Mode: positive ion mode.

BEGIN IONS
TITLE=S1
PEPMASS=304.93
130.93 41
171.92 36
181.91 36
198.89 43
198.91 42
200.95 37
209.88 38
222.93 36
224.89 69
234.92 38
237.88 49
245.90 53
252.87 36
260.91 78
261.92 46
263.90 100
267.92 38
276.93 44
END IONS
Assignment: Reads as inorganic or metal-containing ion. Estimated probability 0.65. Elutes at 13.9 min.

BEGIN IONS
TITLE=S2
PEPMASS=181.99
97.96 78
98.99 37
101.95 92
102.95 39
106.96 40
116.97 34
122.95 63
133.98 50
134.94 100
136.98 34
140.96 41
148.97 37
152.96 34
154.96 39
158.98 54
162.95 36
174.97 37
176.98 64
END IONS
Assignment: Reads as inorganic or metal-containing ion. Estimated probability 0.65. Elutes at 14.0 min.

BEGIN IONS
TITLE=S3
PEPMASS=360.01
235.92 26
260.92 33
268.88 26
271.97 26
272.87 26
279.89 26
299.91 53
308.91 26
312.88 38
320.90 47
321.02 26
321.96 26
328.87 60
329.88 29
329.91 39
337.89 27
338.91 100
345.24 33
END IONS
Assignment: Reads as inorganic or metal-containing ion. Estimated probability 0.65. Elutes at 14.0 min.

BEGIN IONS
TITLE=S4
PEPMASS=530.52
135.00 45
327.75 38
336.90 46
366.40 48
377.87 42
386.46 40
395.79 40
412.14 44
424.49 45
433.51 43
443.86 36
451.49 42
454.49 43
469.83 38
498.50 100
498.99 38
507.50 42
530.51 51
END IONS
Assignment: Reads as inorganic or metal-containing ion. Estimated probability 0.65. Elutes at 13.9 min.

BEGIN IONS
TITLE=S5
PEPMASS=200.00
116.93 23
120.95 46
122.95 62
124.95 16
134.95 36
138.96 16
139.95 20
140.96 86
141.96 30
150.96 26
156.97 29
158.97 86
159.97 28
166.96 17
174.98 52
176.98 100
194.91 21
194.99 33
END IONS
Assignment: Reads as inorganic or metal-containing ion. Estimated probability 0.80. Elutes at 13.9 min.

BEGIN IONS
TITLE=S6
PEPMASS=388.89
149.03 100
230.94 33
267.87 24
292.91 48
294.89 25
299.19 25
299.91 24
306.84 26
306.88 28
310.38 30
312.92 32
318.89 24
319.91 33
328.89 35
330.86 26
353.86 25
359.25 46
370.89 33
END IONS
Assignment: Reads as inorganic or metal-containing ion. Estimated probability 0.65. Elutes at 14.0 min.

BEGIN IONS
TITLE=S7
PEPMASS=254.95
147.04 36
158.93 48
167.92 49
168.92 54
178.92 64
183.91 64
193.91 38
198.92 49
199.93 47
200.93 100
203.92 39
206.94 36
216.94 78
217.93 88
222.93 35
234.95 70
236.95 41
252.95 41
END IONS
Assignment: Reads as inorganic or metal-containing ion. Estimated probability 0.65. Elutes at 14.0 min.

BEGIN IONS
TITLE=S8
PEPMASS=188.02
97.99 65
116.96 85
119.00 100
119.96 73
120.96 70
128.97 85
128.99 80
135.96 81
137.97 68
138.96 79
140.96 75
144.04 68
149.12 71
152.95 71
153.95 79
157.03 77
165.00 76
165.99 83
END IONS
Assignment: Reads as inorganic or metal-containing ion. Estimated probability 0.65. Elutes at 14.0 min.

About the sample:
Organism or sample type: Homo sapiens
Mass spectrometer: maXis
Extract: ethyl acetate then methanol
Method: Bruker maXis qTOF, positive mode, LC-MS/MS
Clinical group: cystic fibrosis
Material: sputum
Title: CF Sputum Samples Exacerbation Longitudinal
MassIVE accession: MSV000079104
